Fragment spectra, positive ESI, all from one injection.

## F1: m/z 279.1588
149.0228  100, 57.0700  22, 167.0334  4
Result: [M+H]+ of C16H22O4; a weak lead is Dibutyl phthalate, CCCCOC(=O)c1ccccc1C(=O)OCCCC or something close to it. Likely class: Benzene and substituted derivatives.
Candidates for C16H22O4 [M+H]+, with the chance of each: Dibutyl phthalate, CCCCOC(=O)c1ccccc1C(=O)OCCCC (0.55); Diisobutyl phthalate, CC(C)COC(=O)c1ccccc1C(=O)OCC(C)C (0.11); not listed (0.34)
Fragment ions: m/z 57.0700 C4H9+; m/z 149.0228 C8H5O3+ (C8H18O lost)

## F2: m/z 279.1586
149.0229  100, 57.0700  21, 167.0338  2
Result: [M+H]+ of C16H22O4; a weak lead is Dibutyl phthalate, CCCCOC(=O)c1ccccc1C(=O)OCCCC or something close to it.
Candidates for C16H22O4 [M+H]+, with the chance of each: Dibutyl phthalate, CCCCOC(=O)c1ccccc1C(=O)OCCCC (0.55); Diisobutyl phthalate, CC(C)COC(=O)c1ccccc1C(=O)OCC(C)C (0.11); not listed (0.34)
Fragment ions: m/z 57.0700 C4H9+; m/z 149.0229 C8H5O3+ (C8H18O lost)

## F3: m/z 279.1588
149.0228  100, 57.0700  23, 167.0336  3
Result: [M+H]+ of C16H22O4; a weak lead is Dibutyl phthalate, CCCCOC(=O)c1ccccc1C(=O)OCCCC or something close to it. Likely class: Benzene and substituted derivatives.
Candidates for C16H22O4 [M+H]+, with the chance of each: Dibutyl phthalate, CCCCOC(=O)c1ccccc1C(=O)OCCCC (0.55); Diisobutyl phthalate, CC(C)COC(=O)c1ccccc1C(=O)OCC(C)C (0.11); not listed (0.34)
Fragment ions: m/z 57.0700 C4H9+; m/z 149.0228 C8H5O3+ (C8H18O lost)

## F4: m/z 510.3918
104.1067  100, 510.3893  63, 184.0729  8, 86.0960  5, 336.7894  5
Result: Likely the lipid LPC O-18:0 (C26H56NO6P, [M+H]+).
Fragment ions: m/z 86.0960 C5H12N+; m/z 104.1067 C5H14NO+; m/z 184.0729 C5H15NO4P+; m/z 510.3893 C26H57NO6P+ (precursor)

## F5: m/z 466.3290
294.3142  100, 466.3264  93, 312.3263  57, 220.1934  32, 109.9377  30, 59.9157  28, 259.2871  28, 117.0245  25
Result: C23H49NO6P+; most likely C23H48NO6P as [M+H]+. No structure assigned. Likely class: Glycerophospholipids.
Fragment ions: m/z 294.3142 C20H40N+ (C3H9O6P lost); m/z 312.3263 C20H42NO+ (C3H7O5P lost); m/z 466.3264 C23H49NO6P+ (precursor)

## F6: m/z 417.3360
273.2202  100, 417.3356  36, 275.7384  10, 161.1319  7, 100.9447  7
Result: [M+H]+ of C27H44O3; a weak lead is Tigogenin, CC1CCC2(OC1)OC1CC3C4CCC5CC(O)CCC5(C)C4CCC3(C)C1C2C or something close to it. Likely class: Steroids and steroid derivatives.
Candidates for C27H44O3 [M+H]+, with the chance of each: Tigogenin, CC1CCC2(OC1)OC1CC3C4CCC5CC(O)CCC5(C)C4CCC3(C)C1C2C (0.34); CC1=C(CCC(C)CO)OC2CC3C4CCC5CC(O)CCC5(C)C4CCC3(C)C12 (0.10); CC1CCC2(OC1)OC1CC3C4CCC5CCC(O)CC5(C)C4CCC3(C)C1C2C (0.08); CC1COC(C2OC3CC4C5CCC6CC(O)CCC6(C)C5CCC4(C)C3C2C)C1 (0.07); CC1CCC2(OC1)OC1CC3C4CCC5CCCCC5(C)C4CC(O)C3(C)C1C2C (0.04); not listed (0.37)
Fragment ions: m/z 161.1319 C12H17+; m/z 273.2202 C19H29O+ (C8H16O2 lost); m/z 417.3356 C27H45O3+ (precursor)

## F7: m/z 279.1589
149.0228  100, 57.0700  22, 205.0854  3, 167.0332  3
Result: [M+H]+ of C16H22O4; a weak lead is Dibutyl phthalate, CCCCOC(=O)c1ccccc1C(=O)OCCCC or something close to it. Likely class: Benzene and substituted derivatives.
Candidates for C16H22O4 [M+H]+, with the chance of each: Dibutyl phthalate, CCCCOC(=O)c1ccccc1C(=O)OCCCC (0.55); Diisobutyl phthalate, CC(C)COC(=O)c1ccccc1C(=O)OCC(C)C (0.11); not listed (0.34)
Fragment ions: m/z 57.0700 C4H9+; m/z 149.0228 C8H5O3+ (C8H18O lost)

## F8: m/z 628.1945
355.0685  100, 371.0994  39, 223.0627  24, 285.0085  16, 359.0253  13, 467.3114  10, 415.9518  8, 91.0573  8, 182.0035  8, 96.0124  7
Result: Likely siloxane background ion.

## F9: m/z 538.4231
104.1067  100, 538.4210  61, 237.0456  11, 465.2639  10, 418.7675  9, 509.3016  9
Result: A weak lead: LPC O-20:0, C28H60NO6P, [M+H]+.
Fragment ions: m/z 104.1067 C5H14NO+; m/z 538.4210 C28H61NO6P+ (precursor)

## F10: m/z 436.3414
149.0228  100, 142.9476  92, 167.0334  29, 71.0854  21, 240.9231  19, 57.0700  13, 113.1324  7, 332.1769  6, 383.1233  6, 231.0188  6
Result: [M+NH4]+ of C26H42O4; a weak lead is Diisononyl phthalate, CC(C)CCCCCCOC(=O)c1ccccc1C(=O)OCCCCCCC(C)C or something close to it.
Candidates for C26H42O4 [M+NH4]+, with the chance of each: Diisononyl phthalate, CC(C)CCCCCCOC(=O)c1ccccc1C(=O)OCCCCCCC(C)C (0.18); bis(3,5,5-trimethylhexyl) benzene-1,3-dicarboxylate, CC(CCOC(=O)c1cccc(C(=O)OCCC(C)CC(C)(C)C)c1)CC(C)(C)C (0.06); bis(2-ethylheptyl) benzene-1,4-dicarboxylate, CCCCCC(CC)COC(=O)c1ccc(C(=O)OCC(CC)CCCCC)cc1 (0.04); bis(7-methyloctyl) benzene-1,3-dicarboxylate, CC(C)CCCCCCOC(=O)c1cccc(C(=O)OCCCCCCC(C)C)c1 (0.04); Di(2,6-dimethyl-4-heptyl) phthalate, CC(C)CC(CC(C)C)OC(=O)c1ccccc1C(=O)OC(CC(C)C)CC(C)C (0.03); not listed (0.65)
Fragment ions: m/z 57.0700 C4H9+; m/z 71.0854 C5H11+; m/z 113.1324 C8H17+; m/z 149.0228 C8H5O3+; m/z 167.0334 C8H7O4+

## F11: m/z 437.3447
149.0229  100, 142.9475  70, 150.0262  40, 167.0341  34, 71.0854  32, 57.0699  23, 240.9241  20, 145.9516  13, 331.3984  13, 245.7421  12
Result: The ion is C26H46NO4+. What was isolated is the M+1 isotope of that ion.

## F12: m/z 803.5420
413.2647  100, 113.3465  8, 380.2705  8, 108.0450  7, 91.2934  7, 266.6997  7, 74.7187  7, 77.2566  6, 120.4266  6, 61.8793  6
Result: Best ion formula, uncertain: C48H76NaO8+. Likely class: Steroids and steroid derivatives.
Fragment ions: m/z 413.2647 C24H38NaO4+

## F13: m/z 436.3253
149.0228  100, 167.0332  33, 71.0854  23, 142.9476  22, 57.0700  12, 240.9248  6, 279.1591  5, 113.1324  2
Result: No formula scored well. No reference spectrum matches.

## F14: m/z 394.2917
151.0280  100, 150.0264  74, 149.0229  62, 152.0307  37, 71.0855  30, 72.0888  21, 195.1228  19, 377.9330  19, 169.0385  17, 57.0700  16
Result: No formula scored well. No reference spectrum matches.

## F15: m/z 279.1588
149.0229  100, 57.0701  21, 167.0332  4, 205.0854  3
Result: [M+H]+ of C16H22O4; a weak lead is Dibutyl phthalate, CCCCOC(=O)c1ccccc1C(=O)OCCCC or something close to it. Likely class: Benzene and substituted derivatives.
Candidates for C16H22O4 [M+H]+, with the chance of each: Dibutyl phthalate, CCCCOC(=O)c1ccccc1C(=O)OCCCC (0.52); Diisobutyl phthalate, CC(C)COC(=O)c1ccccc1C(=O)OCC(C)C (0.15); not listed (0.33)
Fragment ions: m/z 57.0701 C4H9+; m/z 149.0229 C8H5O3+ (C8H18O lost)

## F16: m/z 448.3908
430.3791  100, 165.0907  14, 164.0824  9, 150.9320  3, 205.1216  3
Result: Precursor loses H2O to 430.3791. Ranked ion formulas (unconfirmed): C27H50N3O2+ 0.69. Top candidate: [M+H]+ of C27H49N3O2. Assuming C27H50N3O2+: fragment formulas: 430.3791 C27H48N3O+, 165.0907 C10H13O2+. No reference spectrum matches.

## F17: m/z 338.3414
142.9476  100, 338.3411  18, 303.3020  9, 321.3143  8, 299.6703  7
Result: Best ion formula, uncertain: C22H44NO+. Much of the strong signal is not assigned to this ion.

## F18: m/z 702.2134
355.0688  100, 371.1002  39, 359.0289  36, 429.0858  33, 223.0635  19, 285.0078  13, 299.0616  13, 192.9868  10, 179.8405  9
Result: Likely siloxane background ion.

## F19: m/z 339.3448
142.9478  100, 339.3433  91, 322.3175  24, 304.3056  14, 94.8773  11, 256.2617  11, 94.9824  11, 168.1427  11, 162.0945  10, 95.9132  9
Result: Best ion formula, uncertain: C22H44NO+. What was isolated is the M+1 isotope of that ion.

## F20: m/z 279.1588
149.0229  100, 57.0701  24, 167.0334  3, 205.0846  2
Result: [M+H]+ of C16H22O4; a weak lead is Dibutyl phthalate, CCCCOC(=O)c1ccccc1C(=O)OCCCC or something close to it. Likely class: Benzene and substituted derivatives.
Candidates for C16H22O4 [M+H]+, with the chance of each: Dibutyl phthalate, CCCCOC(=O)c1ccccc1C(=O)OCCCC (0.52); Diisobutyl phthalate, CC(C)COC(=O)c1ccccc1C(=O)OCC(C)C (0.15); not listed (0.33)
Fragment ions: m/z 57.0701 C4H9+; m/z 149.0229 C8H5O3+ (C8H18O lost)

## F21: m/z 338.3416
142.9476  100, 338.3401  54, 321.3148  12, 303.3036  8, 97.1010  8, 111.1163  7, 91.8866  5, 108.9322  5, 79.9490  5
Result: Best ion formula, uncertain: C22H44NO+. Much of the strong signal is not assigned to this ion.

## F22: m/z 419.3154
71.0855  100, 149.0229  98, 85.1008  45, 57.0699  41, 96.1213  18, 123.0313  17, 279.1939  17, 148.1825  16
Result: Ranked ion formulas (unconfirmed): C26H43O4+ 0.88. Assuming C26H43O4+: peaks explained: 279.1939 C17H27O3+, 149.0229 C8H5O3+, 85.1008 C6H13+, 71.0855 C5H11+, 57.0699 C4H9+. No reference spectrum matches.

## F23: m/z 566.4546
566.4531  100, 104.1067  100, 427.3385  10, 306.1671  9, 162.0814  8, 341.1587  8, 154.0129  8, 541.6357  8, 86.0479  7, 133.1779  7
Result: A weak lead: LPC O-22:0, C30H64NO6P, [M+H]+.
Fragment ions: m/z 104.1067 C5H14NO+; m/z 566.4531 C30H65NO6P+ (precursor)

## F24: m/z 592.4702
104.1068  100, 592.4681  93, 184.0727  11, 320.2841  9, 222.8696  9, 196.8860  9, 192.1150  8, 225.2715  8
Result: Likely the lipid LPC O-24:1 (C32H66NO6P, [M+H]+).
Fragment ions: m/z 104.1068 C5H14NO+; m/z 184.0727 C5H15NO4P+; m/z 592.4681 C32H67NO6P+ (precursor)

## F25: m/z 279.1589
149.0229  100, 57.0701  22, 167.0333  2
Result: [M+H]+ of C16H22O4; a weak lead is Dibutyl phthalate, CCCCOC(=O)c1ccccc1C(=O)OCCCC or something close to it. Likely class: Benzene and substituted derivatives.
Candidates for C16H22O4 [M+H]+, with the chance of each: Dibutyl phthalate, CCCCOC(=O)c1ccccc1C(=O)OCCCC (0.55); Diisobutyl phthalate, CC(C)COC(=O)c1ccccc1C(=O)OCC(C)C (0.11); not listed (0.34)
Fragment ions: m/z 57.0701 C4H9+; m/z 149.0229 C8H5O3+ (C8H18O lost)

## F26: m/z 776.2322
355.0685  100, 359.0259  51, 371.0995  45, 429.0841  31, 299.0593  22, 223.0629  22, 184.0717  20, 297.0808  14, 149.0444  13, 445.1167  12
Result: Likely siloxane background ion.

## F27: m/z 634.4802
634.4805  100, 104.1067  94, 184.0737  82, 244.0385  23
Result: Likely the lipid LPC 26:1 (C34H68NO7P, [M+H]+).
Fragment ions: m/z 104.1067 C5H14NO+; m/z 184.0737 C5H15NO4P+; m/z 634.4805 C34H69NO7P+ (precursor)

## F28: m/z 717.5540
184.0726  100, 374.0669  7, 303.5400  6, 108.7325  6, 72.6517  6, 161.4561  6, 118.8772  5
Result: C39H78N2O7P+; most likely C39H77N2O7P as [M+H]+. No structure assigned.
Fragment ions: m/z 184.0726 C5H15NO4P+

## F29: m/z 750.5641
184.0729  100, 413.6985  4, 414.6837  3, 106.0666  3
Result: Best ion formula, uncertain: C40H81NO9P+.
Candidates for C40H81NO9P [M]+, with the chance of each: CCCCCCCCCCCCCCCC(=O)OC(C(=O)CCCCCCCCCCCCCCC)C(COP(=O)(O)OCC[N+](C)(C)C)OO (0.24); not listed (0.76)
Fragment ions: m/z 184.0729 C5H15NO4P+

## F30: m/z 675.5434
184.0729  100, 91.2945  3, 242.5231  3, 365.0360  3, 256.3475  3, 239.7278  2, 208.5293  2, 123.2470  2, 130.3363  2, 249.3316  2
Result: C37H76N2O6P+; most likely C37H75N2O6P as [M+H]+. No structure assigned. Likely class: Sphingolipids.
Fragment ions: m/z 184.0729 C5H15NO4P+

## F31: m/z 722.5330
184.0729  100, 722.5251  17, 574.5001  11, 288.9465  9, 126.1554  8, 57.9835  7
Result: Likely the lipid PS O-32:0 (C38H76NO9P, [M+H]+).
Fragment ions: m/z 184.0729 C5H15NO4P+; m/z 574.5001 C33H68NO6+ (C5H9O3P lost); m/z 722.5251 C38H77NO9P+ (precursor)

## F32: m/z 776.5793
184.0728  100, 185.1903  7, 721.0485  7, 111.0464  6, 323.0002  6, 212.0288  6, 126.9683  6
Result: A weak lead: PC 34:1;O, C42H82NO9P, [M+H]+.
Fragment ions: m/z 184.0728 C5H15NO4P+; m/z 185.1903 C12H25O+

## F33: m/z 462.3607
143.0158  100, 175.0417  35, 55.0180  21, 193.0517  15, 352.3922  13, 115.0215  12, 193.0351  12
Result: Best ion formula, uncertain: C25H52NO4S+.
Candidates for C25H48O4S [M+NH4]+, with the chance of each: methyl 3-(3-octadecoxy-3-oxopropyl)sulfanylpropanoate, CCCCCCCCCCCCCCCCCCOC(=O)CCSCCC(=O)OC (0.50); not listed (0.50)
Fragment ions: m/z 55.0180 C3H3O+; m/z 115.0215 C5H7OS+; m/z 143.0158 C6H7O2S+; m/z 175.0417 C7H11O3S+; m/z 352.3922 C24H50N+ (CH2O4S lost)

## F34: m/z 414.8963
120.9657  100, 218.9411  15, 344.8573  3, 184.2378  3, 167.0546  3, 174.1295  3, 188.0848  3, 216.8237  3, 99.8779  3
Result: Likely inorganic or metal-containing ion.

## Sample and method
Sample origin: Homo sapiens
MS platform: Thermo Q Exactive Orbitrap
Material: prostate cancer cells
Genotype: THEM6 overexpression
Strain: CWR22res
Extract: butanol-methanol 1:1
Run details: condition: CWR22res_T6_OE; chromatography: Reversed phase; Acquity CSH C18 (100 x 2.1mm, 1.7um)
Dataset: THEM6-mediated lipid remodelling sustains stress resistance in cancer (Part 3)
